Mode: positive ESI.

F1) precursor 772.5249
{117.071, 3}
{119.084, 5}
{120.967, 20}
{121.103, 4} C9H13+
{133.102, 4} C10H13+
{145.997, 4}
{164.008, 41} C2H8NNaO4P+
{184.074, 100}
{185.074, 5}
{195.003, 7} C3H9NaO6P+
{259.205, 6}
{279.270, 3}
{305.283, 5} C19H38NaO+
{306.282, 4}
{308.294, 4}
{336.253, 3}
{337.270, 7}
{385.276, 8} C25H37O3+
{387.291, 15} C25H39O3+
{389.306, 4}
{390.278, 5}
{463.223, 7} C23H37NaO6P+
{489.242, 6} C25H39NaO6P+
{595.468, 6}
{609.525, 9}
{613.482, 6}
{627.533, 4}
{628.538, 5}
{631.507, 19}
{632.514, 14} C37H72NNaO3P+
{729.480, 49}
{730.485, 27} C40H70NNaO7P+ (C3H6 lost)
{731.495, 5}
{769.495, 12}
{770.492, 3}
{772.525, 56} C43H76NNaO7P+ precursor
Identity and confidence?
Best ion formula, uncertain: C43H76NNaO7P+. It comes off at 567 s.

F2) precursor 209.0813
{84.962, 5}
{91.055, 5} C7H7+
{103.054, 12} C8H7+
{105.070, 6} C8H9+
{107.049, 12} C7H7O+
{120.059, 5}
{131.003, 6}
{132.053, 5}
{133.065, 4}
{135.081, 15} C9H11O+ (C2H2O3 lost)
{139.076, 9} C8H11O2+ (C3H2O2 lost)
{144.060, 4}
{148.051, 9}
{149.062, 4}
{158.036, 5}
{163.076, 100} C10H11O2+ (CH2O2 lost)
{164.081, 9}
{167.061, 5}
{169.076, 22}
{181.085, 6}
{191.070, 32} C11H11O3+ (H2O lost)
{192.074, 7}
{193.076, 27}
What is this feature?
Best ion formula, uncertain: C11H13O4+. This spectrum alone may not be enough to confirm it. It comes off at 330 s.

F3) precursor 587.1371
{145.056, 5}
{407.079, 5} C13H20NaO13+
{433.038, 4} C17H14NaO12+
{437.091, 11} C14H22NaO14+
{449.086, 7} C22H18NaO9+
{450.095, 4}
{461.082, 4}
{467.093, 13}
{468.101, 5}
{479.094, 19} C23H20NaO10+
{480.093, 8} C21H20O13+•
{497.109, 23}
{498.110, 14}
{509.108, 8}
{527.121, 15}
{528.117, 6}
{533.099, 13}
{534.106, 5}
{551.115, 33}
{552.122, 6}
{558.018, 7}
{569.126, 75} C26H26NaO13+ (H2O lost)
{570.129, 38}
{571.130, 7}
{587.137, 100} C26H28NaO14+ precursor
What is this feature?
[M+Na]+ of C26H28O14; probably Schaftoside, O=c1cc(-c2ccc(O)cc2)oc2c(C3OCC(O)C(O)C3O)c(O)c(C3OC(CO)C(O)C(O)C3O)c(O)c12 or a near isomer. It comes off at 227 s.
Structure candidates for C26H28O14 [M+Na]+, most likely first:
  Schaftoside, O=c1cc(-c2ccc(O)cc2)oc2c(C3OCC(O)C(O)C3O)c(O)c(C3OC(CO)C(O)C(O)C3O)c(O)c12: 0.11
  Apigenin 6-C-glucoside 8-C-arabinoside, O=c1cc(-c2ccc(O)cc2)oc2c(C3OC(CO)C(O)C3O)c(O)c(C3OC(CO)C(O)C(O)C3O)c(O)c12: 0.06
  Isoschaftoside, O=c1cc(-c2ccc(O)cc2)oc2c(C3OC(CO)C(O)C(O)C3O)c(O)c(C3OCC(O)C(O)C3O)c(O)c12: 0.05
  something else: 0.78

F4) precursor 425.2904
{67.054, 12} C5H7+
{79.057, 13}
{81.071, 19} C6H9+
{91.053, 10}
{93.071, 16} C7H9+
{95.086, 40} C7H11+
{97.030, 30} C5H5O2+
{97.107, 7}
{99.080, 7}
{107.087, 27} C8H11+
{109.102, 30} C8H13+
{119.084, 14}
{121.103, 22} C9H13+
{123.118, 32} C9H15+
{127.040, 14} C6H7O3+
{131.086, 14} C10H11+
{133.102, 27} C10H13+
{135.117, 24} C10H15+
{137.134, 25} C10H17+
{139.113, 7} C9H15O+
{145.101, 7} C11H13+
{147.117, 20} C11H15+
{149.132, 26}
{151.148, 20} C11H19+
{161.133, 20} C12H17+
{163.151, 17}
{171.122, 7}
{175.147, 11}
{189.165, 10} C14H21+
{193.162, 9}
{245.228, 24} C18H29+
{263.236, 100}
{264.238, 26}
{331.160, 8}
{331.262, 7}
{359.259, 8} C23H35O3+ (CH6O3 lost)
Best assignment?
Composition C24H41O6+; not identified further. It comes off at 425 s.

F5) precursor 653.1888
{121.029, 100} C7H5O2+
{122.031, 9}
{161.061, 22} C10H9O2+
{162.068, 70} C10H10O2+•
{163.071, 12}
{177.053, 4}
{291.066, 5} C18H11O4+
{295.099, 6} C18H15O4+
{306.089, 6}
{323.091, 9} C19H15O5+
Which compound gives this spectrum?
Best ion formula, uncertain: C33H33O14+. It comes off at 315 s.

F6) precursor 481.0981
{85.029, 9} C4H5O2+
{127.041, 3}
{145.026, 3}
{151.037, 6}
{163.039, 5} C9H7O3+
{177.056, 11} C10H9O3+
{234.107, 5}
{317.065, 10}
{319.046, 100} C15H11O8+
{320.047, 19}
{333.034, 4}
Identity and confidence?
Tentatively myricetin 4'-O-glucopyranoside, O=c1c(O)c(-c2cc(O)c(OC3OC(CO)C(O)C(O)C3O)c(O)c2)oc2cc(O)cc(O)c12 or a related isomer (C21H20O13, [M+H]+). Class: Flavonoids. It comes off at 229 s.

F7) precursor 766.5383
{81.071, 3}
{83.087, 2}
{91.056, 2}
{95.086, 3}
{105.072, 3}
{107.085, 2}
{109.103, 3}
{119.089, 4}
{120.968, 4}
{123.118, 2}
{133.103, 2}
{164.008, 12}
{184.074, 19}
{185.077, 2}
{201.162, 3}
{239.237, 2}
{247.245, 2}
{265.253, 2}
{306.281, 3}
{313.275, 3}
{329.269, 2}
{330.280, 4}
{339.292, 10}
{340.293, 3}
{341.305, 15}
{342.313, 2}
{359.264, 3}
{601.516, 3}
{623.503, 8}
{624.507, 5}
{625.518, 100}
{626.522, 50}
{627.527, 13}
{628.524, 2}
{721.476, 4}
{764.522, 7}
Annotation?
Composition C43H77NO8P+; not identified further. It comes off at 549 s.

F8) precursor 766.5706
{120.967, 3}
{164.008, 11}
{184.074, 100} C5H15NO4P+
{185.078, 8}
{263.241, 2}
{526.319, 2}
{603.546, 3}
{604.534, 3}
{625.517, 10} C34H74O7P+
{626.522, 3}
{627.531, 4}
{639.498, 3}
{723.495, 6}
{766.575, 12} C44H81NO7P+ precursor
What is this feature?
Best ion formula, uncertain: C44H81NO7P+. A better scan would help confirm this. It comes off at 702 s.

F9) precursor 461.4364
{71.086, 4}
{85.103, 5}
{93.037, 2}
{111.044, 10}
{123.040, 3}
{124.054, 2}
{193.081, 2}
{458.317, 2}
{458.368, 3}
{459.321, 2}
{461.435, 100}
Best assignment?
Best ion formula, uncertain: C31H57O2+. A better scan would help confirm this. It comes off at 699 s.

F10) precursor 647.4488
{335.220, 100} C18H32NaO4+
{336.225, 14}
{337.238, 21}
{644.005, 5}
What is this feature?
Best ion formula, uncertain: C36H64NaO8+. It comes off at 391 s.

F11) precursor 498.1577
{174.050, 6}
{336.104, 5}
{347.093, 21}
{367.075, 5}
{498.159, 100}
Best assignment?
Composition C20H29NNaO12+; not identified further. A better scan would help confirm this. It comes off at 179 s.

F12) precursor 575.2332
{233.135, 4}
{253.196, 11} C19H25+
{254.201, 4}
{271.206, 4}
{299.111, 100} C12H20NaO7+
{300.116, 23}
{395.289, 7}
{413.312, 4}
{572.030, 6}
What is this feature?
Likely Triethyl citrate, CCOC(=O)CC(O)(CC(=O)OCC)C(=O)OCC (C12H20O7, [2M+Na]+). Class: Carboxylic acids and derivatives. Another ion of the same compound would help confirm this. It comes off at 301 s.

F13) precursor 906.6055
{95.085, 3}
{152.071, 5} C8H10NO2+
{184.073, 3}
{188.092, 12} C8H14NO4+
{206.101, 4}
{220.037, 7} C7H11NO5P+
{268.059, 4} C8H15NO7P+
{286.069, 7} C8H17NO8P+
{304.080, 5} C8H19NO9P+
{601.530, 4}
{603.535, 100} C39H71O4+
{604.539, 55}
{605.540, 14}
{606.544, 2}
{666.481, 2}
{768.476, 3}
{769.506, 2}
{778.545, 2}
{822.562, 10}
{823.570, 3}
{870.576, 4}
{906.610, 5} C47H89NO13P+ precursor
Identity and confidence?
Tentatively CCCCCC=CCC=CCCCCCCCC(=O)OC(COC(=O)CCCCCCCCCCCCCCCCC)COP(=O)(O)OCCNCC1(O)OCC(O)C(O)C1O or a related isomer (C47H88NO13P, [M+H]+). Class: Glycerophospholipids. It comes off at 551 s.
Structure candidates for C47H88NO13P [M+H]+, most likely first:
  CCCCCC=CCC=CCCCCCCCC(=O)OC(COC(=O)CCCCCCCCCCCCCCCCC)COP(=O)(O)OCCNCC1(O)OCC(O)C(O)C1O: 0.29
  something else: 0.71

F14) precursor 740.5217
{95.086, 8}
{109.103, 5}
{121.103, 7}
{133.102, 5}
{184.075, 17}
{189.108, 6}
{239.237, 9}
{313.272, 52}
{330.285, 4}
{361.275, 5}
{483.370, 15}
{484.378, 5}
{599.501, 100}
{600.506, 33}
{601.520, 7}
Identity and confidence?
Composition C41H75NO8P+; not identified further. It comes off at 449 s.

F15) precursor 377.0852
{130.999, 4}
{135.043, 9} C6H8NaO2+
{151.042, 4}
{163.040, 34} C9H7O3+ caffeoyl acylium
{179.032, 7} C7H8NaO4+
{185.021, 10} C9H6NaO3+
{197.042, 14}
{215.053, 28} C7H12NaO6+
{216.062, 6}
{216.088, 5}
{231.025, 5}
{331.079, 7} C15H16NaO7+ (CH2O2 lost)
{359.076, 12} C16H16NaO8+ (H2O lost)
{377.085, 100} C16H18NaO9+ precursor
What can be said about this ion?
Likely Chlorogenic Acid, O=C(C=Cc1ccc(O)c(O)c1)OC1CC(O)(C(=O)O)CC(O)C1O (C16H18O9, [M+Na]+). Class: Organooxygen compounds. It comes off at 194 s.
Structure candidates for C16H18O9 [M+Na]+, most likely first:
  Chlorogenic Acid, O=C(C=Cc1ccc(O)c(O)c1)OC1CC(O)(C(=O)O)CC(O)C1O: 0.73
  Cryptochlorogenic acid, O=C(C=Cc1ccc(O)c(O)c1)OC1C(O)CC(O)(C(=O)O)CC1O: 0.05
  1-Caffeoylquinic acid, O=C(C=Cc1ccc(O)c(O)c1)OC1(C(=O)O)CC(O)C(O)C(O)C1: 0.03
  something else: 0.19

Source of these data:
Source given for the study: food metagenome
Acquired on: maXis
Study design: Untargeted metabolomics of food samples from a human diet study, extracted with ethanol and analysed by LC-MS on a QTOF instrument.
Preparation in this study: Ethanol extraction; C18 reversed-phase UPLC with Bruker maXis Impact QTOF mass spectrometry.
Method: C18 RP-UPLC, Bruker maXis Impact QTOF
Material: food
Extract: ethanol
Dataset: ONR - Human Diet - QTOF
Keywords: food
MassIVE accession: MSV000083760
